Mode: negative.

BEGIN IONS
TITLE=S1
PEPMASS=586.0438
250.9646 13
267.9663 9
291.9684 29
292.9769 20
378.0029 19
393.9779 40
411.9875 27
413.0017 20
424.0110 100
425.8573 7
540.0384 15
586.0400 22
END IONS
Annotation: Neutral losses: CH2O2 to 540.0384. Tentative formulas, best first: C20H16N3O18- (95% of fragment height). RT = 3.0 min Energy setting: 30.

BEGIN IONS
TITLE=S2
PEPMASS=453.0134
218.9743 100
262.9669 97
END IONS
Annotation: Likely inorganic or metal-containing ion. RT = 3.1 min Energy setting: 30.

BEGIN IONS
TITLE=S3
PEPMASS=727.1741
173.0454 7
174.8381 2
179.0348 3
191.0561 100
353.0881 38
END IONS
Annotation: Tentative formulas, best first: C31H35O20- (93% of fragment height). If right, neutral C31H36O20, [M-H]-. If C31H35O20-: fragments: 353.0881 C16H17O9-, 191.0561 C7H11O6-, 173.0454 C7H9O5-. RT = 3.2 min Energy setting: 30.

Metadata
Source: Ipomoea batatas
MS platform: Shimadzu LCMS-9030
Material: leaves
Strain: Atacama
Method: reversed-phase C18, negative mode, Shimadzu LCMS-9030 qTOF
Extract: 80% methanol
Sample: chromatography: Reversed phase; Shim pack Velox C18 (100 x 2.1 mm, 2.7 um)
Title: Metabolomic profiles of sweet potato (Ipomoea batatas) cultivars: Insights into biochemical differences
